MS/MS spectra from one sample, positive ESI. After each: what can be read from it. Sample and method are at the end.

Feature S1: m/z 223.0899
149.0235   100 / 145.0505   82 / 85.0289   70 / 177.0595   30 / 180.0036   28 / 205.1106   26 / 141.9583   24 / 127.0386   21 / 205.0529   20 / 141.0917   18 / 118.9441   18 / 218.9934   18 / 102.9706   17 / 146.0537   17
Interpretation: Formula: undetermined. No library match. Retention time: 51 s.

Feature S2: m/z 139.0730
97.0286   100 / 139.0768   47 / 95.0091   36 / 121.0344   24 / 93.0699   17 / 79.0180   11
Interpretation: Best ion formula, uncertain: C6H12NaO2+. Retention time: 84 s.

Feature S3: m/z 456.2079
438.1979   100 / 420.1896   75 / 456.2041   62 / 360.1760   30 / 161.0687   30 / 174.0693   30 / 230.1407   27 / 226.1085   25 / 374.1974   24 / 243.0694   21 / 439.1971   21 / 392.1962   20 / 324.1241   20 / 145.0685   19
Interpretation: Losses from the precursor: H2O to 438.1979. Formula: undetermined. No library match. Retention time: 88 s.

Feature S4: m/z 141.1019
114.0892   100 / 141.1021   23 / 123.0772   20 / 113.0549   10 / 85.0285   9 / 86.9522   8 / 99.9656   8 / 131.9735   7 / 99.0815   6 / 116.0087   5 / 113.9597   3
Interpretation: Best ion formula, uncertain: C7H13N2O+. A better scan would help confirm this. Much of the strong signal is not assigned to this ion. Retention time: 103 s.

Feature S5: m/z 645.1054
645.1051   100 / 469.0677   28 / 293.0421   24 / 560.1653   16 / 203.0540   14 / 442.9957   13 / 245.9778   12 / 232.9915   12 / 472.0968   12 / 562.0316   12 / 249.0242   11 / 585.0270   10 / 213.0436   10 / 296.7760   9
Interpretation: Best ion formula, uncertain: C24H26N6NaO10S2+. Another ion of the same compound would help confirm this. Retention time: 120 s.

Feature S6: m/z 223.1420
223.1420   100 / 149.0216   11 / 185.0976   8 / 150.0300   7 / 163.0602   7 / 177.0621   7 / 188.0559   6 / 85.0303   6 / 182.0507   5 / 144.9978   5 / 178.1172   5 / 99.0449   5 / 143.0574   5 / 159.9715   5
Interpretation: Small ions: 99.0449 C5H7O2+. Formula: undetermined. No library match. Retention time: 131 s.

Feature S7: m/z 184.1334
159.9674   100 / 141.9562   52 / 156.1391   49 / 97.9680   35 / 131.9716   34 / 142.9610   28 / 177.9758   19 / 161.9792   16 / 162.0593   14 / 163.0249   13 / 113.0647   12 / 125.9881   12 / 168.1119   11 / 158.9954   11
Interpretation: Best ion formula, uncertain: C10H18NO2+. Much of the strong signal is not assigned to this ion. Retention time: 133 s.

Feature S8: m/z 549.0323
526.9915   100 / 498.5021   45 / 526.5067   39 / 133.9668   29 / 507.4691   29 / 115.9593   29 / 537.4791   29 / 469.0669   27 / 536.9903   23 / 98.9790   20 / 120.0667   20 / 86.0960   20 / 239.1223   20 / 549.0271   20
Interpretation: Losses from the precursor: HPO3 to 469.0669. Small ions: 86.0960 C5H12N+. Formula: undetermined. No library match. Retention time: 135 s.

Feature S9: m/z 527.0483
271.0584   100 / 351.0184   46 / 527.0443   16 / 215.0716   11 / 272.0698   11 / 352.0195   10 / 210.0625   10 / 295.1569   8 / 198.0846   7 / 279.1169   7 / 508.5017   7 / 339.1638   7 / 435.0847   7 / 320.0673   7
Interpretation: Best ion formula, uncertain: C21H19O14S+. Retention time: 136 s.
Chance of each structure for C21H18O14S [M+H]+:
  O=C(O)C1OC(Oc2cc(O)c3c(=O)cc(-c4ccc(OS(=O)(=O)O)cc4)oc3c2)C(O)C(O)C1O 0.21
  O=C(O)C1OC(Oc2cc(O)c3c(=O)c(-c4ccc(OS(=O)(=O)O)cc4)coc3c2)C(O)C(O)C1O 0.08
  O=C(O)C1OC(Oc2ccc(-c3coc4cc(OS(=O)(=O)O)cc(O)c4c3=O)cc2)C(O)C(O)C1O 0.05
  not listed 0.66

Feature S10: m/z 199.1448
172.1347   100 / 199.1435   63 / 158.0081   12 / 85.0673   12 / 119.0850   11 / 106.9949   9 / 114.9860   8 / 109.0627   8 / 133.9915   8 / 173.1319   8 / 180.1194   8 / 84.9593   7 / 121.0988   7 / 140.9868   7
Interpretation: Losses from the precursor: HCN to 172.1347. Small ions: 119.0850 C9H11+. Formula: undetermined. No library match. Retention time: 151 s.

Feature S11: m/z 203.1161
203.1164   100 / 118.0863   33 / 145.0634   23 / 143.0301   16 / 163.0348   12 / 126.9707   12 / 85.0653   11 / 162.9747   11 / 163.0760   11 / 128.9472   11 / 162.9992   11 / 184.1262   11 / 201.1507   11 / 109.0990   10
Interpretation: Best ion formula, uncertain: C10H16N2NaO+. Another ion of the same compound would help confirm this. Retention time: 166 s.

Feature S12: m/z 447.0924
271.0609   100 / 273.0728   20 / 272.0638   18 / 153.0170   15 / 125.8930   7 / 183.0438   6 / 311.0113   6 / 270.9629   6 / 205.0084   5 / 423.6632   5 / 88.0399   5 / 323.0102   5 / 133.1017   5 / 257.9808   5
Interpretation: C21H19O11+; most likely C21H18O11 as [M+H]+. No structure assigned. Retention time: 180 s.
Assigned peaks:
  271.0609 = C15H11O5+
  183.0438 = C12H7O2+
  133.1017 = C10H13+

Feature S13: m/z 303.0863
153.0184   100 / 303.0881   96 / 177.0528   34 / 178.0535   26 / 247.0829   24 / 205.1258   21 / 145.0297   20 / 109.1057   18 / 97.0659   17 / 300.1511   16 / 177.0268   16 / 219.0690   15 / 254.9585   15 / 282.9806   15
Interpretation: The ion is C16H15O6+. Much of the strong signal is not assigned to this ion. Retention time: 194 s.

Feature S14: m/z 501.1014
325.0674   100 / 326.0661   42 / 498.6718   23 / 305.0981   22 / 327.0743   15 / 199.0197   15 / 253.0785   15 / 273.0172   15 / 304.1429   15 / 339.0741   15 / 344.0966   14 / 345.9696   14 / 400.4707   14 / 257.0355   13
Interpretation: Best ion formula, uncertain: C22H22NaO12+. Retention time: 194 s.

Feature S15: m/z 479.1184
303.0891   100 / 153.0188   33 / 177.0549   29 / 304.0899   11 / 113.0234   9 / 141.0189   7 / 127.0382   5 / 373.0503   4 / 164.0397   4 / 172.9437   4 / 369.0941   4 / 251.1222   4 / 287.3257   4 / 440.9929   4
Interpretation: The ion is C22H23O12+. Retention time: 195 s.

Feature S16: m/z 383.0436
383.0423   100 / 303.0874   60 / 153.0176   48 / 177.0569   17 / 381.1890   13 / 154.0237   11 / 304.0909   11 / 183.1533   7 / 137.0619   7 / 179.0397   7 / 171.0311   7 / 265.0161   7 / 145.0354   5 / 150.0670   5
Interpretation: Best ion formula, uncertain: C16H15O9S+. Retention time: 201 s.
Chance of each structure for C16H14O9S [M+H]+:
  COc1cc(C2CC(=O)c3c(O)cc(OS(=O)(=O)O)cc3O2)ccc1O 0.22
  hesperetin 3'-O-sulfate, COc1ccc(C2CC(=O)c3c(O)cc(O)cc3O2)cc1OS(=O)(=O)O 0.15
  Hesperetin 7-sulfate, COc1ccc(C2CC(=O)c3c(O)cc(OS(=O)(=O)O)cc3O2)cc1O 0.06
  COc1ccc(C=CC(=O)c2c(O)cc(O)cc2O)cc1OS(=O)(=O)O 0.04
  Hesperetin 5-sulfate, COc1ccc(C2CC(=O)c3c(cc(O)cc3OS(=O)(=O)O)O2)cc1O 0.03
  not listed 0.50
Assigned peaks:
  383.0423 = C16H15O9S+ (precursor)
  303.0874 = C16H15O6+ (SO3 lost)
  265.0161 = C12H9O5S+
  153.0176 = C7H5O4+

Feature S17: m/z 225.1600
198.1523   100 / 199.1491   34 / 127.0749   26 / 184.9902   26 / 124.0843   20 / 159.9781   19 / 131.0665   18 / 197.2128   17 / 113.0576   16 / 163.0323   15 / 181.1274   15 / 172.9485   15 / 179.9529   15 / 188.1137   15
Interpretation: Best ion formula, uncertain: C12H21N2O2+. Much of the strong signal is not assigned to this ion. Retention time: 211 s.

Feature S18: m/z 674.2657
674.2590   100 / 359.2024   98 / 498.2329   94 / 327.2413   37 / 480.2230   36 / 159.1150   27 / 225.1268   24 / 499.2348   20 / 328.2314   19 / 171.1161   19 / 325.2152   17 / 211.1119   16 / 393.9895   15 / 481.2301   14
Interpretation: Losses from the precursor: C6H8O6 to 498.2329. Small ions: 171.1161 C13H15+. Formula: undetermined. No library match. Retention time: 222 s.

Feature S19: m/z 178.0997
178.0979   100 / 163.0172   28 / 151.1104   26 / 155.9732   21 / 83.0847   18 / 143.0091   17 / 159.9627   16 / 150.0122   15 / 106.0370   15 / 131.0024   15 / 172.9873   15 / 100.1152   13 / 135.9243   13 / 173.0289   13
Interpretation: Best ion formula, uncertain: C8H17ClNO+. This spectrum alone may not be enough to confirm it. Much of the strong signal is not assigned to this ion. Retention time: 225 s.

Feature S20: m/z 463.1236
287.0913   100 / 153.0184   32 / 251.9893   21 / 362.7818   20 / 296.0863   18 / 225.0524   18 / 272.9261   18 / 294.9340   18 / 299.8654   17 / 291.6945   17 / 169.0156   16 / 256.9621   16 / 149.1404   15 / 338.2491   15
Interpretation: The ion is C22H23O11+. Retention time: 238 s.

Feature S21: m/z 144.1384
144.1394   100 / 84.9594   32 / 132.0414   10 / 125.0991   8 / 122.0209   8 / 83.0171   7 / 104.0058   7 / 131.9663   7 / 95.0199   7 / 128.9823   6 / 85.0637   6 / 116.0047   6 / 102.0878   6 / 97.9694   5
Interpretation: Best ion formula, uncertain: C8H18NO+. Retention time: 238 s.

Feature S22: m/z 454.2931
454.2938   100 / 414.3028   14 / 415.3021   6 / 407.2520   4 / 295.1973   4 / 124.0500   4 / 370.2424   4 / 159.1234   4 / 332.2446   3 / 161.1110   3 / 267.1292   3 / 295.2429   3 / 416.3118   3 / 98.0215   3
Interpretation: The ion is C26H41NNaO4+. Another ion of the same compound would help confirm this. Retention time: 245 s.

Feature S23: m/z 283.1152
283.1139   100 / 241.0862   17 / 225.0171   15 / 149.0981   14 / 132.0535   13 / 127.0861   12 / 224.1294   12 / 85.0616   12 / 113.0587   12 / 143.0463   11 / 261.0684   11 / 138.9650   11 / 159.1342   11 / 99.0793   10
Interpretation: Formula: undetermined. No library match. Retention time: 251 s.

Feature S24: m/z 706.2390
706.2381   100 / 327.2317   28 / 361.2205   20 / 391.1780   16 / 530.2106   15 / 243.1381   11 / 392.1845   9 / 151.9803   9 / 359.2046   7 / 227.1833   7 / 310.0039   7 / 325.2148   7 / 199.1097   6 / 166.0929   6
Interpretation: Tentative formulas, best first: C34H39F3N3O8S+ (96% of fragment height). Top candidate: [M+H]+ of C34H38F3N3O8S. Assuming C34H39F3N3O8S+: fragments: 310.0039 C9H9FNO8S+, 227.1833 C14H27S+, 199.1097 C6H16FN2O4+. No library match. Retention time: 254 s.

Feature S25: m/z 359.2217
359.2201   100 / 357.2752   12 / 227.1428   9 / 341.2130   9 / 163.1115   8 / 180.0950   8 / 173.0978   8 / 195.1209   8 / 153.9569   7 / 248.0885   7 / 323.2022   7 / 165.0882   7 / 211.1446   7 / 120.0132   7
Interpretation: The ion is C22H31O4+. Retention time: 276 s.

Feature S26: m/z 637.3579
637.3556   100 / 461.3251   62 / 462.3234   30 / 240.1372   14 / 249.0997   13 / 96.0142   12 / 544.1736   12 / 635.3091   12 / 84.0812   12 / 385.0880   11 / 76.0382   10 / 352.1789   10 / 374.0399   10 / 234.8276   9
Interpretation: Losses from the precursor: C6H8O6 to 461.3251. Small ions: 84.0812 C5H10N+. Formula: undetermined. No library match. Retention time: 286 s.

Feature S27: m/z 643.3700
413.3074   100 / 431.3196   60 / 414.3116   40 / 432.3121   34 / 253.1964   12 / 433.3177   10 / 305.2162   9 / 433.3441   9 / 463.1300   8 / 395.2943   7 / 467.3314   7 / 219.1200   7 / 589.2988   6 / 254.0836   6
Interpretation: C33H55O12+; most likely C33H54O12 as [M+H]+. No structure assigned. Retention time: 301 s.
Assigned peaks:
  413.3074 = C27H41O3+
  253.1964 = C19H25+

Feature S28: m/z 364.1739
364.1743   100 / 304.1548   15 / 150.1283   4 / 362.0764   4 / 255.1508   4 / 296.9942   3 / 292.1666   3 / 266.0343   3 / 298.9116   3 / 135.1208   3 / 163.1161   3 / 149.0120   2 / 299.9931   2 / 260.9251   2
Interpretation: Small ions: 150.1283 C10H16N+. Formula: undetermined. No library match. Retention time: 310 s.

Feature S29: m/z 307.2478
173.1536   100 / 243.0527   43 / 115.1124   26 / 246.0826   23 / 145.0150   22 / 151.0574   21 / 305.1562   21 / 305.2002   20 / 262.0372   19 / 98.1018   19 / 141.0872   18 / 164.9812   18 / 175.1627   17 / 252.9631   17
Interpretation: Best ion formula, uncertain: C16H35O5+. Much of the strong signal is not assigned to this ion. Retention time: 340 s.

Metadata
Sample origin: Homo sapiens
Instrument: maXis 4G
Preparation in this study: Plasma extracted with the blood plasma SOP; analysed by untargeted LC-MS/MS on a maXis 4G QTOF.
Material: blood plasma
Clinical group: liver cirrhosis
Title: Nobel twin study blood plasma
